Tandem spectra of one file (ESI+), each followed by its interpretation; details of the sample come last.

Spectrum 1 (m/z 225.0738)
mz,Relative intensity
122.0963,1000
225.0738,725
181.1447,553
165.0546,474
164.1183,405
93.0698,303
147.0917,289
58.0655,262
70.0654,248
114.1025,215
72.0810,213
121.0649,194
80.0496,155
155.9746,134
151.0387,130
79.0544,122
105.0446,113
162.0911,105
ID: Small ions: 114.1025 C5H12N3+, 105.0446 C6H5N2+, 93.0698 C7H9+, 80.0496 C5H6N+, 79.0544 C6H7+, 72.0810 C4H10N+, 70.0654 C4H8N+, 58.0655 C3H8N+. No formula scored well. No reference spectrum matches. It comes off at 43 s.

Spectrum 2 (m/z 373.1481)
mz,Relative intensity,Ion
373.1480,1000,C15H26NaO9+ (precursor)
203.0522,209,C6H12NaO6+ (loss of C9H14O3)
193.0834,199,C9H14NaO3+ (loss of C6H12O6)
163.0758,115,C10H11O2+
151.0391,112,C8H7O3+
107.0491,34,C7H7O+
135.0806,33,C9H11O+
195.1016,29,C11H15O3+ (loss of C4H11NaO6)
355.2598,28,
211.0953,26,C11H15O4+ (loss of C4H11NaO5)
140.0683,25,
ID: Best ion formula, uncertain: C15H26NaO9+. It comes off at 44 s.

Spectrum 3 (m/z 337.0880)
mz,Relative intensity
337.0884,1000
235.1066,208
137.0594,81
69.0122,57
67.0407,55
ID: Best ion formula, uncertain: C14H18NaO8+. Another ion of the same compound would help confirm this. It comes off at 44 s.

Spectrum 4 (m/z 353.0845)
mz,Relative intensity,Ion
353.0842,1000,C14H18NaO9+ (precursor)
171.1018,138,C9H15O3+ (loss of C5H3NaO6)
172.1047,129,
111.0806,65,C7H11O+
185.0430,39,C6H10NaO5+ (loss of C8H8O4)
179.0340,38,C9H7O4+ (loss of C5H11NaO5)
137.0233,38,C7H5O3+
112.0840,32,
340.9534,31,
63.9767,27,
73.0292,25,C3H5O2+
ID: Ion formula C14H18NaO9+; adduct and structure open. A better scan would help confirm this. It comes off at 45 s.
Candidates for C14H18O9 [M+Na]+, with the chance of each: COc1ccc(OC2OC(CO)C(O)C(O)C2O)c(C(=O)O)c1 (7%); O=C(O)Cc1ccc(O)c(OC2OC(CO)C(O)C(O)C2O)c1 (7%); COc1ccc(C(=O)O)c(OC2OC(CO)C(O)C(O)C2O)c1 (in silico) (3%); none of these (83%)

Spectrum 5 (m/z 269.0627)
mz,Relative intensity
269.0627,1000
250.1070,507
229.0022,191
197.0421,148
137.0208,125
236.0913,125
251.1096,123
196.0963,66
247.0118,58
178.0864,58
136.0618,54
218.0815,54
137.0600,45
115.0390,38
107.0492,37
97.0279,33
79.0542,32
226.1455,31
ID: Best ion formula, uncertain: C10H14NaO7+. A better scan would help confirm this. It comes off at 45 s.

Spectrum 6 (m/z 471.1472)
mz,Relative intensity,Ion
471.1478,1000,C19H28NaO12+ (precursor)
140.0682,228,
137.0597,151,
243.1008,142,C15H15O3+
309.0937,75,C13H18NaO7+ (loss of C6H10O5)
203.0533,65,C6H12NaO6+
317.0854,45,
396.1558,37,
75.9048,37,
ID: Best ion formula, uncertain: C19H28NaO12+. It comes off at 46 s.
Candidates for C19H28O12 [M+Na]+, with the chance of each: COc1ccc(C2OC(CO)C(O)C(OC3OC(CO)C(O)C(O)C3O)C2O)cc1O (13%); none of these (87%)

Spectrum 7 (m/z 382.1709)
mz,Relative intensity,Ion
121.0647,1000,C8H9O+
185.0806,266,C9H13O4+ (loss of C6H15NO6)
122.0680,109,
220.1185,75,C9H18NO5+ (loss of C6H10O5)
167.0701,75,C9H11O3+
ID: Best ion formula, uncertain: C15H28NO10+. Likely class: Fatty Acyls. A better scan would help confirm this. It comes off at 46 s.

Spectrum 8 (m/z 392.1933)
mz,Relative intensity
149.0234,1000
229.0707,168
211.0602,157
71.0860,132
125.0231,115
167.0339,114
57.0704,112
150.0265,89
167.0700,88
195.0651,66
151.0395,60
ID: Small ions: 71.0860 C5H11+, 57.0704 C4H9+. No formula scored well. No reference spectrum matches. It comes off at 47 s.

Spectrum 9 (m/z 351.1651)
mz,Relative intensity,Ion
111.0804,1000,C7H11O+
171.1016,949,C9H15O3+ (loss of C6H12O6)
153.0908,379,C9H13O2+ (loss of C6H14O7)
107.0854,204,C8H11+
141.0908,61,C8H13O2+
125.0960,56,C8H13O+
112.0837,50,
127.0753,46,C7H11O2+
90.9764,41,
ID: C15H27O9+; most likely C15H26O9 as [M+H]+. No structure assigned. It comes off at 47 s.

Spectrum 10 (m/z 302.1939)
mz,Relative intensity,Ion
102.0914,1000,C5H12NO+
302.1951,508,C15H28NO5+ (precursor)
139.0389,363,C7H7O3+ (loss of C8H21NO2)
211.0601,285,
123.1169,217,C9H15+ (loss of C6H13NO5)
95.0490,79,C6H7O+
62.0604,67,C2H8NO+
103.0947,64,
ID: Tentatively CC1(C)CC(OC(=O)CCC(=O)O)CC(C)(C)N1CCO (C15H27NO5, [M+H]+). It comes off at 48 s.
Candidates for C15H27NO5 [M+H]+, with the chance of each: CC1(C)CC(OC(=O)CCC(=O)O)CC(C)(C)N1CCO (57%); CC1(C)CC(O)CC(C)(C)N1CCOC(=O)CCC(=O)O (5%); CCON1C(C)(C)CC(OC(=O)CCC(=O)O)CC1(C)C (4%); CC(O)N1C(C)(C)CC(OC(=O)CCC(=O)O)CC1(C)C (3%); none of these (31%)

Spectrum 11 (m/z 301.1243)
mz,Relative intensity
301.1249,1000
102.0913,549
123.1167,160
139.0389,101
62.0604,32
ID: Best ion formula, uncertain: C12H22NaO7+. Another ion of the same compound would help confirm this. It comes off at 50 s.

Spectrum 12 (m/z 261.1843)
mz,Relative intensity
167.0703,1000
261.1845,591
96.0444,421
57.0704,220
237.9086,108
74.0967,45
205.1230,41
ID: Best ion formula, uncertain: C17H25O2+. A better scan would help confirm this. Much of the strong signal is not assigned to this ion. It comes off at 50 s.

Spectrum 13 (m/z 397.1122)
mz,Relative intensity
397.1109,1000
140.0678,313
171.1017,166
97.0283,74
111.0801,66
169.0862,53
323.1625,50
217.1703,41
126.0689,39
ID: Ion formula C18H21O10+; adduct and structure open. Another ion of the same compound would help confirm this. It comes off at 51 s.

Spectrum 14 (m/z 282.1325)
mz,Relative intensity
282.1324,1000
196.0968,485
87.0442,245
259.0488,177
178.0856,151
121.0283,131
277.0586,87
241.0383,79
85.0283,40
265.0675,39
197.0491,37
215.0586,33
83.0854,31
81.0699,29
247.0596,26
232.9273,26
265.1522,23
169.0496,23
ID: Small ions: 87.0442 C4H7O2+, 85.0283 C4H5O2+, 83.0854 C6H11+, 81.0699 C6H9+. No formula scored well. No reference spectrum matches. It comes off at 52 s.

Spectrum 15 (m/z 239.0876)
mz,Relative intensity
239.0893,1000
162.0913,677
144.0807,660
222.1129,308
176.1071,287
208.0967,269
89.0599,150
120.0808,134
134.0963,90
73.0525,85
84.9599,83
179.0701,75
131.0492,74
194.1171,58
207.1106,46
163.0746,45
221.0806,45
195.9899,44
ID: Small ions: 89.0599 C4H9O2+. No formula scored well. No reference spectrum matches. It comes off at 52 s.

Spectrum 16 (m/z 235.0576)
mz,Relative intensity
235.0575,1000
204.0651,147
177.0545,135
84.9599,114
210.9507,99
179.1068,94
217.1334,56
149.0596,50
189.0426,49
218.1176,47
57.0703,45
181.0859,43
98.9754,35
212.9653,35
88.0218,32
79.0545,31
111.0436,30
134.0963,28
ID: Ion formula C10H12NaO5+; adduct and structure open. Another ion of the same compound would help confirm this. It comes off at 52 s.

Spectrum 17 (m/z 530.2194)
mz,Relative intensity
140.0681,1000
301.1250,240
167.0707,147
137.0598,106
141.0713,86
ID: Best ion formula, uncertain: C24H36NO12+. A better scan would help confirm this. Much of the strong signal is not assigned to this ion. It comes off at 54 s.

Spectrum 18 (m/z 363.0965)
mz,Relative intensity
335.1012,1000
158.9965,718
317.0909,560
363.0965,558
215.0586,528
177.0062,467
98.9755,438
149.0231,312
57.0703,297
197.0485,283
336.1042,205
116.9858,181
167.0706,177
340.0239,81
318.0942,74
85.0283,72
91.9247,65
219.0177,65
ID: Losses from the precursor: CO to 335.1012, CH2O2 to 317.0909. Tentative formulas, best first: C11H25O9P2+ 0.54. If right, neutral C11H24O9P2, [M+H]+. Assuming C11H25O9P2+: fragments: 335.1012 C10H25O8P2+, 317.0909 C10H23O7P2+, 219.0177 C4H13O6P2+, 215.0586 C6H17O4P2+, 197.0485 C6H15O3P2+, 167.0706 C9H11O3+, 158.9965 C2H9O4P2+, 149.0231 C8H5O3+, 116.9858 H7O3P2+, 85.0283 C4H5O2+, 57.0703 C4H9+. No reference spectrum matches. It comes off at 54 s.

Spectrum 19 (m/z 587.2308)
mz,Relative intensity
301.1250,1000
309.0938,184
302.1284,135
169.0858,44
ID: Tentative formulas, best first: C25H40NaO14+ 0.38. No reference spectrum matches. It comes off at 55 s.

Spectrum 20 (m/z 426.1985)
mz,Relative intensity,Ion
169.0859,1000,C9H13O3+
140.0681,901,
211.0964,702,C11H15O4+
155.0702,640,C8H11O3+
229.1070,397,C11H17O5+ (loss of C6H15NO6)
137.0596,232,
197.0806,184,C10H13O4+
151.0753,184,C9H11O2+
179.0702,132,C10H11O3+
183.1014,98,C10H15O3+
170.0891,94,
212.0997,93,
133.0647,81,C9H9O+
109.0647,73,C7H9O+
215.0913,72,C10H15O5+
123.0803,64,C8H11O+
230.1104,57,
156.0734,54,
ID: C17H32NO11+; most likely C17H28O11 as [M+NH4]+. No structure assigned. It comes off at 56 s.

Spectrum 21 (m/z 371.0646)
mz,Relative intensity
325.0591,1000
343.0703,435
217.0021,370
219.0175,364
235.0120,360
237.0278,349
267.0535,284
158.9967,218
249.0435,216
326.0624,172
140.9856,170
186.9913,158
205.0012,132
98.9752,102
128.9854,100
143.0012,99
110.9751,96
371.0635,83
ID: Reads as metal adduct ion. It comes off at 57 s.

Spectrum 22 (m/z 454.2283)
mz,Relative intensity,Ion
169.0859,1000,C9H13O3+
211.0965,819,C11H15O4+
229.1072,630,C11H17O5+
155.0700,463,C8H11O3+
104.9924,384,
137.0599,218,
197.0813,217,C10H13O4+
179.0699,192,C10H11O3+
435.1277,107,
204.9339,103,
151.0754,101,C9H11O2+
209.0790,93,
320.9798,86,
291.0827,83,
302.9697,73,
212.1010,69,
218.9501,62,
193.0860,60,C11H13O3+
ID: C19H36NO11+; most likely C19H32O11 as [M+NH4]+. No structure assigned. It comes off at 57 s.

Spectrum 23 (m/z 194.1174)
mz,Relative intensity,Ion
194.1174,1000,C11H16NO2+ (precursor)
135.0440,556,C8H7O2+ (loss of C3H9N)
58.0656,189,C3H8N+ (loss of C8H8O2)
107.0490,93,C7H7O+ (loss of C4H9NO)
177.0539,86,
153.0547,78,
105.0697,56,C8H9+ (loss of C3H7NO2)
149.0599,52,C9H9O2+ (loss of C2H7N)
170.9729,47,
165.0545,46,
176.0703,44,
136.0477,40,
133.0646,36,C9H9O+ (loss of C2H7NO)
145.0282,35,
125.0595,28,C7H9O2+ (loss of C4H7N)
161.0599,28,
121.0649,26,C8H9O+ (loss of C3H7NO)
163.0380,26,
ID: C11H16NO2+; most likely C11H15NO2 as [M+H]+. No structure assigned. It comes off at 59 s.

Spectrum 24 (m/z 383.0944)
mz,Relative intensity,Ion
383.0946,1000,C15H20NaO10+ (precursor)
185.0419,221,C6H10NaO5+ (loss of C9H10O5)
221.0419,154,C9H10NaO5+ (loss of C6H10O5)
140.0678,26,
121.0645,23,C8H9O+
258.9388,16,
324.9717,16,
91.9131,15,
ID: Likely COc1cc(C(=O)OC2OC(CO)C(O)C(O)C2O)cc(O)c1OC or a close isomer (C15H20O10, [M+Na]+). It comes off at 60 s.
Candidates for C15H20O10 [M+Na]+, with the chance of each: Benzoic acid + 1O, 2MeO, O-Hex, COc1cc(C(=O)OC2OC(CO)C(O)C(O)C2O)cc(OC)c1O (11%); Glucosyringic acid, COc1cc(C(=O)O)cc(OC)c1OC1OC(CO)C(O)C(O)C1O (10%); COc1cc(C(=O)OC2OC(CO)C(O)C(O)C2O)cc(O)c1OC (6%); none of these (73%)

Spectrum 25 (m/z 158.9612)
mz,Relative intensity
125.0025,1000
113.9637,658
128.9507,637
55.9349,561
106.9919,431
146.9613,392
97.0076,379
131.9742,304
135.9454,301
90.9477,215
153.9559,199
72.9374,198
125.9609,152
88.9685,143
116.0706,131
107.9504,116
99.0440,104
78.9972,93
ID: Reads as inorganic or metal-containing ion. It comes off at 60 s.

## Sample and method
Organism or sample type: Mus musculus
Mass spectrometer: Q Exactive
Study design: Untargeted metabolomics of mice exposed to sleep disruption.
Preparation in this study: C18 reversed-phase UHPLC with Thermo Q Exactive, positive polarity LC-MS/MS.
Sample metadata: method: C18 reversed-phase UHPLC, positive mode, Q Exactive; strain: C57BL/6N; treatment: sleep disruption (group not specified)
Project: ONR MouseStudy
Tags: Sleep disruption
